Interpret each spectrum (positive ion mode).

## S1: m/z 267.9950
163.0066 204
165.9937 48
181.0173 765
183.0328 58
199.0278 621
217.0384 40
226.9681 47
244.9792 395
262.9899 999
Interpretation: Likely metal adduct ion.

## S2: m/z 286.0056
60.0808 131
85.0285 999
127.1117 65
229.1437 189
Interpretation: By mass alone: 85.0285 C4H5O2+, 60.0808 C3H10N+.

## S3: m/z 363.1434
64.9774 66
88.1122 624
102.1278 94
159.1169 999 C12H15+
163.1118 345 C11H15O+
267.1749 128
285.1852 145
327.1950 62
345.2071 107
363.1425 185 C19H23O7+ precursor
Interpretation: Best ion formula, uncertain: C19H23O7+.

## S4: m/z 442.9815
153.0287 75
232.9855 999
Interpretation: Likely inorganic or metal-containing ion.

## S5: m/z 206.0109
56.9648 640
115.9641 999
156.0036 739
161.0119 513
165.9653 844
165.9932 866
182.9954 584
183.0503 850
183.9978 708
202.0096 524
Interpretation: No annotation.

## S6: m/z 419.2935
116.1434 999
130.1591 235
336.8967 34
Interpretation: By mass alone: 130.1591 C8H20N+, 116.1434 C7H18N+. Formula candidates: C21H43N2O4S+ (score 0.17, explains 69%).

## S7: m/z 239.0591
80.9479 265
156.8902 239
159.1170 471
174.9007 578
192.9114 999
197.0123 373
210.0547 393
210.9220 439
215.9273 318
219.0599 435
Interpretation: Neutral losses: C3H6 to 197.0123.

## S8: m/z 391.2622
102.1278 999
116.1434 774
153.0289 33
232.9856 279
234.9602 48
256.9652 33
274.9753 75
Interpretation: Formula candidates: C19H39N2O4S+ (score 0.60, explains 57%). The first would be C19H38N2O4S as [M+H]+. Under C19H39N2O4S+: main product ions: 116.1434 C7H18N+, 102.1278 C6H16N+.

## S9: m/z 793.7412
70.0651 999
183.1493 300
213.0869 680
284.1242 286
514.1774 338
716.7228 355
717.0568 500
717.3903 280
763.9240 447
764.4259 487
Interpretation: By mass alone: 70.0651 C4H8N+.

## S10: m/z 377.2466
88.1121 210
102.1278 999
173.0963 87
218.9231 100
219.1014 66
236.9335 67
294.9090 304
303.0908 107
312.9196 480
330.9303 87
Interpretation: By mass alone: 102.1278 C6H16N+, 88.1121 C5H14N+.

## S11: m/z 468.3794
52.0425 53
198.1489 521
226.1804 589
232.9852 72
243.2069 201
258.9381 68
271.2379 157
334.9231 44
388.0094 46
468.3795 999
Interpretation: Formula candidates: C26H50N3O4+ (score 0.38, explains 49%).

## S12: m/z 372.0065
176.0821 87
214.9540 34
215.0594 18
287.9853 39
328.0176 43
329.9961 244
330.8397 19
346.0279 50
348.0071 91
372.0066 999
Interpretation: Neutral losses: C2H2O to 329.9961, CO2 to 328.0176.

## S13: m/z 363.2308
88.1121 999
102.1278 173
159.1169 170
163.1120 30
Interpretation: By mass alone: 159.1169 C12H15+, 102.1278 C6H16N+, 88.1121 C5H14N+. Formula candidates: C17H35N2O4S+ (score 0.32, explains 90%); C20H32ClN4+ (score 0.19, explains 90%).

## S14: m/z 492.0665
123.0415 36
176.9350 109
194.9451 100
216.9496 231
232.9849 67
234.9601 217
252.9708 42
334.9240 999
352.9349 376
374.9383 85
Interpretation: Likely inorganic or metal-containing ion.

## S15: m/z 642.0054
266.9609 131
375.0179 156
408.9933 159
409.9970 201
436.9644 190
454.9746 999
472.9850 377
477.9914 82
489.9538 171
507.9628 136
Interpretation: No confident match or formula.

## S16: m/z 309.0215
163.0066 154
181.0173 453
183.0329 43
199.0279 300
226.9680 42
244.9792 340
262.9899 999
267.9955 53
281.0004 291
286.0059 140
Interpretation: Likely calcium adduct ion: CaC11H13N2O4S+.

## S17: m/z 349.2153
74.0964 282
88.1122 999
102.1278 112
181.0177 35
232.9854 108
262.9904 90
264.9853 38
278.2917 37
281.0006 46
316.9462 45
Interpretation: By mass alone: 102.1278 C6H16N+, 88.1122 C5H14N+, 74.0964 C4H12N+. Formula candidates: C16H33N2O4S+ (score 0.38, explains 47%).

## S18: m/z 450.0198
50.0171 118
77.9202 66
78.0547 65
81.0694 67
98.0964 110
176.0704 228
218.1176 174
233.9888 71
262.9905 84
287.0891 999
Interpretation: By mass alone: 98.0964 C6H12N+, 81.0694 C6H9+, 78.0547 C2H8NO2+.

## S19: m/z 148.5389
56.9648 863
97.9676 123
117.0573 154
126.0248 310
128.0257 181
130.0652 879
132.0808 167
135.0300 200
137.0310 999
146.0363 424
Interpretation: Not annotated.

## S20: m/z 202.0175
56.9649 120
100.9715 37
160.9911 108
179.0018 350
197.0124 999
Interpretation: Likely calcium adduct ion: CaC9H8NO2+.

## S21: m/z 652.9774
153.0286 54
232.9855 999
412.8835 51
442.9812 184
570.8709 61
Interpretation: Likely inorganic or metal-containing ion.

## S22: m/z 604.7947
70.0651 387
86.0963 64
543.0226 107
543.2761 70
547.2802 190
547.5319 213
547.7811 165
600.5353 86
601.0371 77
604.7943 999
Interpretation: By mass alone: 86.0963 C5H12N+, 70.0651 C4H8N+.

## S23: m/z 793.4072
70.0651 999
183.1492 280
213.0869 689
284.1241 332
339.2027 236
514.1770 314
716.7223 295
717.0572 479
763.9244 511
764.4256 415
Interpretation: By mass alone: 70.0651 C4H8N+.

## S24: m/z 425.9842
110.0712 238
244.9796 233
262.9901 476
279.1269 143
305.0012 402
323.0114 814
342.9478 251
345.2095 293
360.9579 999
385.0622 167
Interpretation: By mass alone: 110.0712 C5H8N3+. Formula candidates: C9H10N5O11P2+ (score 0.26, explains 57%).

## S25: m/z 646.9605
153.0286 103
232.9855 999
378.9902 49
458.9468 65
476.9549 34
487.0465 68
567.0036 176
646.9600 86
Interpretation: Likely inorganic or metal-containing ion.

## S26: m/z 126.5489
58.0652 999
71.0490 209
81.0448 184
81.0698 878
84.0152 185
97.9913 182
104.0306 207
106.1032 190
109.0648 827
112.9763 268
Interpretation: Unassigned.

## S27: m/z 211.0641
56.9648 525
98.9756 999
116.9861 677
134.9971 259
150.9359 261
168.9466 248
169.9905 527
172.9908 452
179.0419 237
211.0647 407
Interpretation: No annotation.

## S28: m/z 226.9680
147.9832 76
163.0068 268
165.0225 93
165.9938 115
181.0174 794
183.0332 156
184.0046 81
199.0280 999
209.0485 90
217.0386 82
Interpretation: Likely metal adduct ion.

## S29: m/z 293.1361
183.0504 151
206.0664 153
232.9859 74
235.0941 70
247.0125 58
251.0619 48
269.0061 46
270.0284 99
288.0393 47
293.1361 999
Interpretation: Best ion formula, uncertain: C14H22NaO5+. This spectrum alone may not be enough to confirm it.

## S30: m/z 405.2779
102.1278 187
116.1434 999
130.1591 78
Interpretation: By mass alone: 130.1591 C8H20N+, 116.1434 C7H18N+, 102.1278 C6H16N+. Formula candidates: C20H41N2O4S+ (score 0.38, explains 90%).
